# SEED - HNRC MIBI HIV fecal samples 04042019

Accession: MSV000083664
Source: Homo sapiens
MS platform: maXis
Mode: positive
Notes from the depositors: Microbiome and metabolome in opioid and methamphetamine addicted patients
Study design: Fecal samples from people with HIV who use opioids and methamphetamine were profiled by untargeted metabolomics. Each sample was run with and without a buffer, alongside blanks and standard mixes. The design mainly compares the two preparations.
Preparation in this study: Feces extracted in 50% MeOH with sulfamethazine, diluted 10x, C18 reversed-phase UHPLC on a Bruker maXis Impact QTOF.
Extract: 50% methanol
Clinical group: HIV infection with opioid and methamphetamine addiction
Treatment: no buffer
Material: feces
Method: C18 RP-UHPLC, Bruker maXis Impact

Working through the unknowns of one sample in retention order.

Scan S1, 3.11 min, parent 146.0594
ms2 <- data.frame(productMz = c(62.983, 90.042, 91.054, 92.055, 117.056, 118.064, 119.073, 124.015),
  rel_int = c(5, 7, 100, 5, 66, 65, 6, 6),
  annotation = c(NA, NA, "C7H7+", NA, "C8H7N+•", "C8H8N+", NA, NA))
Annotation: Composition C9H8NO+; not identified further. Likely class: Indoles and derivatives. This scan alone may not settle the call.

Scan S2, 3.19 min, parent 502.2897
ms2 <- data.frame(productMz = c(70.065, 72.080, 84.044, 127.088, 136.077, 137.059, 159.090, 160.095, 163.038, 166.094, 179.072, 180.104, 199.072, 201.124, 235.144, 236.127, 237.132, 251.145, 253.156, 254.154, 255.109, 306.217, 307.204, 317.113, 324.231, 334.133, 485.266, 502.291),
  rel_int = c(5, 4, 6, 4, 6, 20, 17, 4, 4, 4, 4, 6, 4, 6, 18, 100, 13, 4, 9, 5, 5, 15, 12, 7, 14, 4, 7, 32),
  annotation = c("C4H8N+", "C4H10N+", "C4H6NO+", NA, NA, "C8H9O2+", "C10H11N2+", NA, "C9H7O3+", NA, NA, NA, NA, NA, NA, "C13H18NO3+", NA, NA, NA, "C17H20NO+", NA, "C17H28N3O2+", "C22H27O+", "C16H17N2O5+", "C22H30NO+", NA, NA, "C27H40N3O6+ (precursor)"))
Annotation: Best ion formula, uncertain: C27H40N3O6+.
Structure candidates for C27H39N3O6 [M+H]+, most likely first: COc1cc(CCC(=O)NCCCN(CCCCN)C(=O)CCc2ccc(O)c(OC)c2)ccc1O (in silico) (9%); COc1cc(CCC(=O)NCCCCNCCCNC(=O)CCc2ccc(O)c(OC)c2)ccc1O (in silico) (4%); not listed (87%)

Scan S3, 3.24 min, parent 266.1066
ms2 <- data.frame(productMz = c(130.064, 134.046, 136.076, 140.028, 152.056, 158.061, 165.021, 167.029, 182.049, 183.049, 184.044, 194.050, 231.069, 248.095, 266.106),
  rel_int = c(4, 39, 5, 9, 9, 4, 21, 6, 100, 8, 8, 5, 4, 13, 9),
  annotation = c("C9H8N+", "C5H4N5+", "C8H10NO+", "C5H6N3S+", "C5H6N5O+", NA, "C6H5N4S+", NA, "C6H8N5S+", NA, NA, NA, "C11H11N4S+", "C11H14N5S+", "C11H16N5OS+ (precursor)"))
Annotation: [M+H]+ of C11H15N5OS, probably CSc1nc(NCC=C(C)CO)c2[nH]cnc2n1.
Structure candidates for C11H15N5OS [M+H]+, most likely first: CSc1nc(NCC=C(C)CO)c2[nH]cnc2n1 (73%); not listed (27%)

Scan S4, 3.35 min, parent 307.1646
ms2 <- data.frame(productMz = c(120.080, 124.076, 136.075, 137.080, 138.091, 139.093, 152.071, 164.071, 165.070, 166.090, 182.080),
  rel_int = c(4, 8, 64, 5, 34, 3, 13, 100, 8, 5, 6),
  annotation = c(NA, "C7H10NO+", "C8H10NO+", NA, "C8H12NO+", NA, "C8H10NO2+", "C9H10NO2+", NA, NA, "C9H12NO3+"))
Annotation: Composition C16H23N2O4+; not identified further. This scan alone may not settle the call.

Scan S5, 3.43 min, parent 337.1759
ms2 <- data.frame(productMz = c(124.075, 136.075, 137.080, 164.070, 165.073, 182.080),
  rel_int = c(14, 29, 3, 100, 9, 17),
  annotation = c("C7H10NO+", "C8H10NO+", NA, "C9H10NO2+", NA, "C9H12NO3+"))
Annotation: Best ion formula, uncertain: C17H25N2O5+.

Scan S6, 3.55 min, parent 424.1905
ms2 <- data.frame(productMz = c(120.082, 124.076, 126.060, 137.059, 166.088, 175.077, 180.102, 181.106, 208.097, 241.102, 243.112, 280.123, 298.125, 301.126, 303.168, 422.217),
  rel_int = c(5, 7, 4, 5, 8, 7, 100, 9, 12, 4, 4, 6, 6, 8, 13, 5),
  annotation = c(NA, "C7H10NO+", NA, "C8H9O2+", "C6H16NO2S+", NA, "C10H14NO2+", NA, NA, NA, "C14H15N2O2+", NA, "C18H20NOS+", "C18H21O2S+", "C17H23N2O3+", NA))
Annotation: Best ion formula, uncertain: C20H30N3O5S+. This scan alone may not settle the call.

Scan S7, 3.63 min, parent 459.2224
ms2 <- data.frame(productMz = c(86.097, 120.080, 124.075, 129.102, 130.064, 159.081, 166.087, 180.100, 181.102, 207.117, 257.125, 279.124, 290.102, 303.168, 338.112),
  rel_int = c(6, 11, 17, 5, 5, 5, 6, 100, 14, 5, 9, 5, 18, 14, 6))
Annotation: Small ions: 129.102 C6H13N2O+, 120.080 C8H10N+. No formula scored well. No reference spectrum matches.

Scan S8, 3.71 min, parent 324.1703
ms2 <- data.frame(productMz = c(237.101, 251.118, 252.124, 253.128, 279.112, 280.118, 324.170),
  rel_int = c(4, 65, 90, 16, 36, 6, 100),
  annotation = c("C15H13N2O+", NA, "C16H16N2O+•", NA, "C17H15N2O2+", NA, "C19H22N3O2+ (precursor)"))
Annotation: [M+H]+ of C19H21N3O2; a weak lead is COc1ccc(-c2nc3ccc(C)cn3c2CC(=O)N(C)C)cc1 or something close to it.
Structure candidates for C19H21N3O2 [M+H]+, most likely first: COc1ccc(-c2nc3ccc(C)cn3c2CC(=O)N(C)C)cc1 (13%); Cc1ccc(-c2[nH]c3cc(=O)c(C)cn3c2CC(=O)N(C)C)cc1 (6%); Cc1ccc(-c2nc3c(O)cc(C)cn3c2CC(=O)N(C)C)cc1 (5%); not listed (76%)

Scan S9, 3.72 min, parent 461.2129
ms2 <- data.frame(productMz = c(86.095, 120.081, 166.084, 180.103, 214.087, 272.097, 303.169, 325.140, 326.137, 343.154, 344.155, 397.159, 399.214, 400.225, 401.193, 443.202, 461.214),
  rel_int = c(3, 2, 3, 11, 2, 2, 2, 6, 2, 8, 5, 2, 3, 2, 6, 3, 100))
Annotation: Mass differences fit H2O to 443.202. Small ions: 120.081 C8H10N+, 86.095 C5H12N+. Commonly read as 120.081 (phenylalanine immonium), 86.095 (leucine or isoleucine immonium), though other structures fit. No formula scored well. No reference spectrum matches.

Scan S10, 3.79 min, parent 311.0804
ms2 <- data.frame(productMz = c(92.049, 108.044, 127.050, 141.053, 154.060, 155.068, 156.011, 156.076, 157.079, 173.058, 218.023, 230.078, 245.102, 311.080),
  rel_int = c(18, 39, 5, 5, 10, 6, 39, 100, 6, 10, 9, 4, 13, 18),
  annotation = c("C6H6N+", "C6H6NO+", "C5H7N2O2+", NA, "C6H8N3O2+", NA, "C6H6NO2S+", "C6H10N3O2+", NA, NA, "C6H8N3O4S+", NA, "C12H13N4O2+", "C12H15N4O4S+ (precursor)"))
Annotation: [M+H]+ of C12H14N4O4S, probably Sulfadimethoxine, COc1cc(NS(=O)(=O)c2ccc(N)cc2)nc(OC)n1. Likely class: Benzene and substituted derivatives.
Structure candidates for C12H14N4O4S [M+H]+, most likely first: Sulfadimethoxine, COc1cc(NS(=O)(=O)c2ccc(N)cc2)nc(OC)n1 (79%); sulphamoprine, COc1cc(OC)nc(NS(=O)(=O)c2ccc(N)cc2)n1 (9%); Sulfadoxine, COc1ncnc(NS(=O)(=O)c2ccc(N)cc2)c1OC (5%); not listed (7%)

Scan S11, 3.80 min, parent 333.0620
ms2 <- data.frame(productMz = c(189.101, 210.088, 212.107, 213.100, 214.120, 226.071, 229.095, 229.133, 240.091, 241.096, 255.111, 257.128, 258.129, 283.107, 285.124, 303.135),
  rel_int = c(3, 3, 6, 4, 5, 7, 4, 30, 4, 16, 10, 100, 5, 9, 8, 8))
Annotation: Composition C12H14N4NaO4S+; not identified further. Another ion of the same compound would help confirm this. Much of the strong signal is not assigned to this ion.

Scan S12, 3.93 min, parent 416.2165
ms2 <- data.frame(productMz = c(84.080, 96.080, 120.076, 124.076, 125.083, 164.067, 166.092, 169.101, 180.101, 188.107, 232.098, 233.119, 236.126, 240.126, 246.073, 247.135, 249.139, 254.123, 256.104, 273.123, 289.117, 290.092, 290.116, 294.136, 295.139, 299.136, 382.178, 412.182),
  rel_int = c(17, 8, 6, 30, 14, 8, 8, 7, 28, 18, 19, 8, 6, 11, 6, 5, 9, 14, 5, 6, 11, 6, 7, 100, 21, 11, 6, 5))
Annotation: Small ions: 169.101 C13H13+, 96.080 C6H10N+. No formula scored well. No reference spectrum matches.

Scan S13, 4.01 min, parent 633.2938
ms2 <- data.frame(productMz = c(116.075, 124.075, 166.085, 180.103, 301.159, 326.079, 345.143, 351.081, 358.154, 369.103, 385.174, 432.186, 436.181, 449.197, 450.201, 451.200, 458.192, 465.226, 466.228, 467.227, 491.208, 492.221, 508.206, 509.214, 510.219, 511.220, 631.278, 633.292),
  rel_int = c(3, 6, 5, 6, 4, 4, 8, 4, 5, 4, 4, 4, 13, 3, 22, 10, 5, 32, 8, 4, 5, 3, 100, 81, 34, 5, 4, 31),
  annotation = c(NA, "C7H10NO+", "C9H12NO2+", NA, "C10H25N2O8+", NA, "C18H21N2O5+", NA, "C22H20N3O2+", NA, NA, NA, NA, NA, "C25H28N3O5+", "C29H27N2O3+", NA, NA, NA, "C25H31N4O5+", NA, NA, "C27H30N3O7+", "C29H33O8+", NA, NA, NA, "C34H41N4O8+ (precursor)"))
Annotation: Best ion formula, uncertain: C34H41N4O8+.

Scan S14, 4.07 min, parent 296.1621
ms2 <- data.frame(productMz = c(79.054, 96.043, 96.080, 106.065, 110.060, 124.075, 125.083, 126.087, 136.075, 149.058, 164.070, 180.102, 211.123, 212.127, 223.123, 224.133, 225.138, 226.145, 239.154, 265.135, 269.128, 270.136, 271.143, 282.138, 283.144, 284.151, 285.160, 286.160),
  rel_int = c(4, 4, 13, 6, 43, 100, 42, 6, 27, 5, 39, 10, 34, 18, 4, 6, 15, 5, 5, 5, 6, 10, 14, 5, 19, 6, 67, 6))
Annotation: Small ions: 136.075 C8H10NO+, 124.075 C7H10NO+, 110.060 C6H8NO+, 106.065 C7H8N+, 96.080 C6H10N+. Commonly read as 136.075 (tyrosine immonium), though other structures fit. No formula scored well. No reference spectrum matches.

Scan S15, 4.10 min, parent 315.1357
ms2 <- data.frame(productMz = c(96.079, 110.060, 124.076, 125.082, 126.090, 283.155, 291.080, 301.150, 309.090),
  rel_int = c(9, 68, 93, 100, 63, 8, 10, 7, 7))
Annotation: Small ions: 124.076 C7H10NO+, 110.060 C6H8NO+. No formula scored well. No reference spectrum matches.

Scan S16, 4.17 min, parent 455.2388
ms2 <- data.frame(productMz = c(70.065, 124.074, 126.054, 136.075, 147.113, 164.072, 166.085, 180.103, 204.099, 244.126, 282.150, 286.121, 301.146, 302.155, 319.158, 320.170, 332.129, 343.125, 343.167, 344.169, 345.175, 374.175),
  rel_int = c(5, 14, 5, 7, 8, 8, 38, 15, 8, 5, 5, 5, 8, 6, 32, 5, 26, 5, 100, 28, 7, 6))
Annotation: Small ions: 136.075 C8H10NO+, 126.054 C6H8NO2+, 70.065 C4H8N+. No formula scored well. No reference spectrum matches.

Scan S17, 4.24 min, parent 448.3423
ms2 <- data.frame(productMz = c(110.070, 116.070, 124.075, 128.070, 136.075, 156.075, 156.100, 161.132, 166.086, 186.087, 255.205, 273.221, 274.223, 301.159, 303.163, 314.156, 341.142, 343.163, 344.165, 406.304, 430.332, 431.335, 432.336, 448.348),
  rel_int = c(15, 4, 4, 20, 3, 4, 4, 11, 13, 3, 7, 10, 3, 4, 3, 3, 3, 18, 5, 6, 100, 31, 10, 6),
  annotation = c(NA, "C5H10NO2+", "C7H10NO+", "C6H10NO2+", NA, NA, "C8H14NO2+", "C12H17+", "C9H12NO2+", NA, NA, "C19H29O+", NA, NA, NA, NA, NA, NA, NA, NA, "C27H44NO3+", NA, NA, NA))
Annotation: Composition C27H46NO4+; not identified further. Likely class: Steroids and steroid derivatives. This scan alone may not settle the call.

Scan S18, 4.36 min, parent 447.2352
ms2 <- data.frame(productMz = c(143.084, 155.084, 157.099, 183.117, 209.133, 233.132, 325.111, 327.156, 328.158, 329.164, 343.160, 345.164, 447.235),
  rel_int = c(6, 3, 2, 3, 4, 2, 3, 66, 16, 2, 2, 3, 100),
  annotation = c("C11H11+", "C12H11+", NA, "C14H15+", NA, NA, NA, "C18H24NaO4+", NA, NA, NA, "C18H26NaO5+", "C23H36NaO7+ (precursor)"))
Annotation: [M+Na]+ of C23H36O7; a weak lead is pravastatin, CCC(C)C(=O)OC1CC(O)C=C2C=CC(C)C(CCC(O)CC(O)CC(=O)O)C21 or something close to it.
Structure candidates for C23H36O7 [M+Na]+, most likely first: pravastatin, CCC(C)C(=O)OC1CC(O)C=C2C=CC(C)C(CCC(O)CC(O)CC(=O)O)C21 (27%); CCC(C)C(=O)OC1CC=CC2=CC(O)C(C)C(CCC(O)CC(O)CC(=O)O)C21 (11%); CCC(C)C(=O)OC1(O)CC(O)C=C2C=CC(C)C(CCCCC(O)CC(=O)O)C21 (7%); CC(C)CC(=O)OC1CC(O)C=C2C=CC(C)C(CCC(O)CC(O)CC(=O)O)C21 (5%); not listed (50%)

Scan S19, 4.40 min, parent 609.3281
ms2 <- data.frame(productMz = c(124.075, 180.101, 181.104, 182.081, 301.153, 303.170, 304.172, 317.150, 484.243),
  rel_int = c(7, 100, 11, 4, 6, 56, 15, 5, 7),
  annotation = c("C7H10NO+", "C10H14NO2+", NA, "C9H12NO3+", "C17H21N2O3+", "C17H23N2O3+", NA, "C17H21N2O4+", "C26H34N3O6+"))
Annotation: Ion C33H45N4O7+, likely [M+H]+ of C33H44N4O7; structure open. Likely class: Tetrapyrroles and derivatives.
Structure candidates for C33H44N4O7 [M+H]+, most likely first: CCC1=C(C)C(Cc2[nH]c(Cc3[nH]c(CC4NC(=O)C(C)=C4CCO)c(C)c3CCC(=O)O)c(CCC(=O)O)c2C)NC1=O (30%); CC=C1C(=O)NC(Cc2[nH]c(Cc3[nH]c(=CC4NC(=O)C(C)C4CC)c(=CO)c3CCC(=O)O)c(CCC(=O)O)c2C)C1C (4%); CCC1C(=O)NC(Cc2[nH]c(Cc3[nH]c(C=C4NC(=O)C(C)C4CC)c(C)c3CCC(=O)O)c(CCC(=O)O)c2C)C1=CO (4%); not listed (62%)
